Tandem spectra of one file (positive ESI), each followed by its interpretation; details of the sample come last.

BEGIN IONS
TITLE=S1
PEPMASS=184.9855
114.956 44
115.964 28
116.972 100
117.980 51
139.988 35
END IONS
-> Likely inorganic or metal-containing ion.

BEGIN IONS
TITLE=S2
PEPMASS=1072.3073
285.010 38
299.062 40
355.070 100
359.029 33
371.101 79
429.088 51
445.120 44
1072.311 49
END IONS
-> Likely siloxane background ion.

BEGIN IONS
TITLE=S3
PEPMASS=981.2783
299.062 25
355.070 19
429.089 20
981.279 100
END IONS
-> Likely siloxane background ion.

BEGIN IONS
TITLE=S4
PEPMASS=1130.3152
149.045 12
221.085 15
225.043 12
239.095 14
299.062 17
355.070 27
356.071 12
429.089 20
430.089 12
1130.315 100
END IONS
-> Likely siloxane background ion.

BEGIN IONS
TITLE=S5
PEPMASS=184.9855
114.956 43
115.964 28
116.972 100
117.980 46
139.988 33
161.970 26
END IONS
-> Likely inorganic or metal-containing ion.

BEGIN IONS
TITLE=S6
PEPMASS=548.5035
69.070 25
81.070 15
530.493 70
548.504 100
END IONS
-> Best ion formula, uncertain: C35H66NO3+.
Fragment ions: m/z 548.504 C35H66NO3+ precursor; m/z 530.493 C35H64NO2+; m/z 81.070 C6H9+; m/z 69.070 C5H9+

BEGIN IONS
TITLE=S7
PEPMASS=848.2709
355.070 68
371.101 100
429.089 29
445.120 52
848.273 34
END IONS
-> Likely siloxane background ion. This scan alone may not settle the call.

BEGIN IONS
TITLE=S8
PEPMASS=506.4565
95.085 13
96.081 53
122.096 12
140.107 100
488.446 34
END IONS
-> Likely the lipid Cer 32:3;O2 (C32H59NO3, [M+H]+).
Fragment ions: m/z 488.446 C32H58NO2+; m/z 140.107 C8H14NO+; m/z 122.096 C8H12N+; m/z 96.081 C6H10N+; m/z 95.085 C7H11+

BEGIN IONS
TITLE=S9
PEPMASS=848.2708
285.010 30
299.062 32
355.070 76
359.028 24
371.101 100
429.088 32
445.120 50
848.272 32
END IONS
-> Likely siloxane background ion.

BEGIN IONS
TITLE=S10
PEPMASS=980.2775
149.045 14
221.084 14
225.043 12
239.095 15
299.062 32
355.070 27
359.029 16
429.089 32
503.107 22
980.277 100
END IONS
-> Low-mass fragments fit 149.045 C5H9O5+.

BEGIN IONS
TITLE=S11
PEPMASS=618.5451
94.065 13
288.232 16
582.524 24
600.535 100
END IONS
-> Likely formula C39H71NO4 ([M+H]+, ion C39H72NO4+).
Fragment ions: m/z 600.535 C39H70NO3+; m/z 582.524 C39H68NO2+; m/z 288.232 C19H30NO+; m/z 94.065 C6H8N+

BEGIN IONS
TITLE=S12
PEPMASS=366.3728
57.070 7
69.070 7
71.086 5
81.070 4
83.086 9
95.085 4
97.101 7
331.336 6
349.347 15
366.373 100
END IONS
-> Likely formula C24H47NO ([M+H]+, ion C24H48NO+).
Fragment ions: m/z 366.373 C24H48NO+ precursor; m/z 349.347 C24H45O+; m/z 331.336 C24H43+; m/z 97.101 C7H13+; m/z 95.085 C7H11+; m/z 83.086 C6H11+; m/z 81.070 C6H9+; m/z 71.086 C5H11+; m/z 69.070 C5H9+; m/z 57.070 C4H9+

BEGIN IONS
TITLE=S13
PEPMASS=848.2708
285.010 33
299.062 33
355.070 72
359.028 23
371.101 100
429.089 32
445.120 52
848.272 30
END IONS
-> Likely siloxane background ion.

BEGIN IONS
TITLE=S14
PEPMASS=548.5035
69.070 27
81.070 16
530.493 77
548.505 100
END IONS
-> Best ion formula, uncertain: C35H66NO3+.
Fragment ions: m/z 548.505 C35H66NO3+ precursor; m/z 530.493 C35H64NO2+; m/z 81.070 C6H9+; m/z 69.070 C5H9+

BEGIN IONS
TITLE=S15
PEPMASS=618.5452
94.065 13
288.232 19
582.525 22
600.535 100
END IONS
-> Likely formula C39H71NO4 ([M+H]+, ion C39H72NO4+).
Fragment ions: m/z 600.535 C39H70NO3+; m/z 582.525 C39H68NO2+; m/z 288.232 C19H30NO+; m/z 94.065 C6H8N+
